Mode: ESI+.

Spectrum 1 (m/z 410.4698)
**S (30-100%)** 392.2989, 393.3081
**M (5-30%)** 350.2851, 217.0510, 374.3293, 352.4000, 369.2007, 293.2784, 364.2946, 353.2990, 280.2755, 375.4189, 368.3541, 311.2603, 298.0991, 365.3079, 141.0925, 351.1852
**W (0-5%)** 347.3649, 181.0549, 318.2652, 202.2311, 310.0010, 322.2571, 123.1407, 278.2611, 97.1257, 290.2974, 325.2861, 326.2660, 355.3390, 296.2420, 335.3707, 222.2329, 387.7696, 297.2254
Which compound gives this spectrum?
Best ion formula, uncertain: C28H60N+. Some main peaks are unassigned, so the spectrum may be mixed. RT 4642 s.

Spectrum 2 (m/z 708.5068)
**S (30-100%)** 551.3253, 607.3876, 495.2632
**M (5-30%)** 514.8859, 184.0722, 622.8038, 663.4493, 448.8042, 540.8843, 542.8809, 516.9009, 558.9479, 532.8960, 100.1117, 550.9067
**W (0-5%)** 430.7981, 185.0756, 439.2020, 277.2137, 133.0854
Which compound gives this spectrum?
Mass differences fit C2H7N to 663.4493. Low-mass fragments fit 100.1117 C6H14N+. RT 4879 s.

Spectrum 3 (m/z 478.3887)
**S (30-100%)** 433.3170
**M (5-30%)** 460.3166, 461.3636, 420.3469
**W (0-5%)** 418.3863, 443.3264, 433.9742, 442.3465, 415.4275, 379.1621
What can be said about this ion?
Ranked ion formulas (unconfirmed): C29H52NO4+ 0.25. RT 4758 s.

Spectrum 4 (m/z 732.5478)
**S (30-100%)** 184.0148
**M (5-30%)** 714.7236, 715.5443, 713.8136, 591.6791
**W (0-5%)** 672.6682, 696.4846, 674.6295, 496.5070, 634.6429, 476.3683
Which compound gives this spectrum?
Best ion formula, uncertain: C40H79NO8P+. RT 4720 s.
Peaks:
  184.0148 = C7H7NO3P+

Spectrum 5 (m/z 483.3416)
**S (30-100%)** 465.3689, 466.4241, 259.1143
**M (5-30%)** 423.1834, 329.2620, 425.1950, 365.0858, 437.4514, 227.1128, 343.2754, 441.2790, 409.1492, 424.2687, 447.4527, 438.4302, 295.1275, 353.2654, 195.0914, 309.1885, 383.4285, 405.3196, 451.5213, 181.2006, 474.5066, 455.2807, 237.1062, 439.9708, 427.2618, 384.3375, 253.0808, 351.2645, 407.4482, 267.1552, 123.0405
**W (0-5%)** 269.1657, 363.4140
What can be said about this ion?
The ion is C29H48NaO4+. This ion alone may not settle the call. RT 4747 s.

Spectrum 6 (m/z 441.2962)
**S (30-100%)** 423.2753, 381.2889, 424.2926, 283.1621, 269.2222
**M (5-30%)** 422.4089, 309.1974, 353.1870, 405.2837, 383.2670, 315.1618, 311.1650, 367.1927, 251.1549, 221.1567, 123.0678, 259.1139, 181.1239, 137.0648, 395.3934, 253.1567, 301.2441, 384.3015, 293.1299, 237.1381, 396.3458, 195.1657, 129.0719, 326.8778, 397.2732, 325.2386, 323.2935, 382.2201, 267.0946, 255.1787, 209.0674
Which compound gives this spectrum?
Best ion formula, uncertain: C26H42NaO4+. This ion alone may not settle the call. Some main peaks are unassigned, so the spectrum may be mixed. RT 4935 s.

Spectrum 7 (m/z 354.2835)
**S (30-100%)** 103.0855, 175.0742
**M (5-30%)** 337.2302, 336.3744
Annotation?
Low-mass fragments fit 103.0855 C4H11N2O+. Ranked ion formulas (unconfirmed): C18H36N5O2+ 0.09. RT 4611 s.

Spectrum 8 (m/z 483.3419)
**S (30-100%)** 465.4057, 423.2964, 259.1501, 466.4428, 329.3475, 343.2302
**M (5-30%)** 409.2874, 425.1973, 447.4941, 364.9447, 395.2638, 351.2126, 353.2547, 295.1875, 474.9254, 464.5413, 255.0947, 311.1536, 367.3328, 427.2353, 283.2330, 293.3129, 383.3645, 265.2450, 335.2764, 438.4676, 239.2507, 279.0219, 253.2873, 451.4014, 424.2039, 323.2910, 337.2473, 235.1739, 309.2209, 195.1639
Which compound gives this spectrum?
Best ion formula, uncertain: C29H48NaO4+. This ion alone may not settle the call. RT 4993 s.

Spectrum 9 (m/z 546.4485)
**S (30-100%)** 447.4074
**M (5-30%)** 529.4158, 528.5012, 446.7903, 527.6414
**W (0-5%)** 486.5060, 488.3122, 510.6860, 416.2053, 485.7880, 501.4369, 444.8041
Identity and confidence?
Best ion formula, uncertain: C34H60NO4+. RT 5076 s.
Peaks:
  447.4074 = C29H53NO2+•

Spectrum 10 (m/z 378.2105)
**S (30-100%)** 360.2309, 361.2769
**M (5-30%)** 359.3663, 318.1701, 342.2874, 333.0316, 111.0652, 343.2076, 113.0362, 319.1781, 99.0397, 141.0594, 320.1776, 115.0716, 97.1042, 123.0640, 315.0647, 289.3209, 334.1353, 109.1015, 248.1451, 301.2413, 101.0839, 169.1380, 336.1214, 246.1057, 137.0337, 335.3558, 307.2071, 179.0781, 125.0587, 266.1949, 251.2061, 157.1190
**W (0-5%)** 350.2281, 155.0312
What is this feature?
Low-mass fragments fit 111.0652 C4H7N4+, 109.1015 C8H13+. RT 4681 s.

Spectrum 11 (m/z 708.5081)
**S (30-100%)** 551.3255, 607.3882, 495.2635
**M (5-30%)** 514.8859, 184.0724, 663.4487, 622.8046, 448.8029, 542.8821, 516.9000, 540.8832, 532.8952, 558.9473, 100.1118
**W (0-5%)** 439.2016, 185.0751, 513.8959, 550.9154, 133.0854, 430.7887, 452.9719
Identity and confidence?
Low-mass fragments fit 100.1118 C6H14N+. Ranked ion formulas (unconfirmed): C44H71NO4P+ 0.08. RT 4818 s.

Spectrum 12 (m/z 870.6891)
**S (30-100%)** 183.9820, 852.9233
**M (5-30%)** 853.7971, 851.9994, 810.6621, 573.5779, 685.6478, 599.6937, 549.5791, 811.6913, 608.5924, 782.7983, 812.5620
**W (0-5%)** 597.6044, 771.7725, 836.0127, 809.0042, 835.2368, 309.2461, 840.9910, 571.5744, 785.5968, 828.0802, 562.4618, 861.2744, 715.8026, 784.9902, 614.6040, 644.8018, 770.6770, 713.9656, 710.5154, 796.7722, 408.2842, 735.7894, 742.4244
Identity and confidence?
Best ion formula, uncertain: C50H97NO8P+. Some main peaks are unassigned, so the spectrum may be mixed. RT 4696 s.

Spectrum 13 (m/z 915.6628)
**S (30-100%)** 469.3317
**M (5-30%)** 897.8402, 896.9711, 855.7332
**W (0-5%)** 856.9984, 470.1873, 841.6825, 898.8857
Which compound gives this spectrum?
Best ion formula, uncertain: C56H92NaO8+. RT 5109 s.
Peaks:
  469.3317 = C30H45O4+

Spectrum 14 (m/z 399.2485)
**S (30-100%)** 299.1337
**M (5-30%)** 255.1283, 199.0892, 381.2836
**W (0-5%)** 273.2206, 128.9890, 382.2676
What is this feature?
The ion is C18H40O7P+. A better scan would help confirm this. Some main peaks are unassigned, so the spectrum may be mixed. RT 4599 s.

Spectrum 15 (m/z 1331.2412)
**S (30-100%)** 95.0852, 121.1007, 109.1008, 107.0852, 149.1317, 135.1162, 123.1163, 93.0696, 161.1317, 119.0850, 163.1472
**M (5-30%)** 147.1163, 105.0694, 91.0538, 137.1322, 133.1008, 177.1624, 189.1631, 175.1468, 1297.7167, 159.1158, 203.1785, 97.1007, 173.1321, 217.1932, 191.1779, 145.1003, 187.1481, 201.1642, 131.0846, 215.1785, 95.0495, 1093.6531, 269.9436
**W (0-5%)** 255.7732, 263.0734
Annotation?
Low-mass fragments fit 173.1321 C13H17+, 163.1472 C12H19+, 161.1317 C12H17+, 159.1158 C12H15+, 149.1317 C11H17+, 147.1163 C11H15+, 145.1003 C11H13+, 137.1322 C10H17+, 135.1162 C10H15+, 133.1008 C10H13+, 131.0846 C10H11+, 123.1163 C9H15+, 121.1007 C9H13+, 119.0850 C9H11+, 109.1008 C8H13+, 107.0852 C8H11+, 105.0694 C8H9+, 97.1007 C7H13+, 95.0852 C7H11+, 95.0495 C6H7O+, 93.0696 C7H9+, 91.0538 C7H7+. RT 4503 s.

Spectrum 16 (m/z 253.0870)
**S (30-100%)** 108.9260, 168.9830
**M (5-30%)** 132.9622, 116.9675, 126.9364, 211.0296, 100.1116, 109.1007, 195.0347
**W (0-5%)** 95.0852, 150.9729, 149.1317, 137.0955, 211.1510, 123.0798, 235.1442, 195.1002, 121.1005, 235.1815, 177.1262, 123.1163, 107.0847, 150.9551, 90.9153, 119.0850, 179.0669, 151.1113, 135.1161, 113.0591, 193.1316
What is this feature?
Low-mass fragments fit 109.1007 C8H13+. RT 4709 s.

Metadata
Species: Mus musculus
Acquired on: LTQ Orbitrap Velos Pro
Method: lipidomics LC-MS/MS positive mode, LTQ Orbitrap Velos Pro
Time: 2 days
Material: lung
Data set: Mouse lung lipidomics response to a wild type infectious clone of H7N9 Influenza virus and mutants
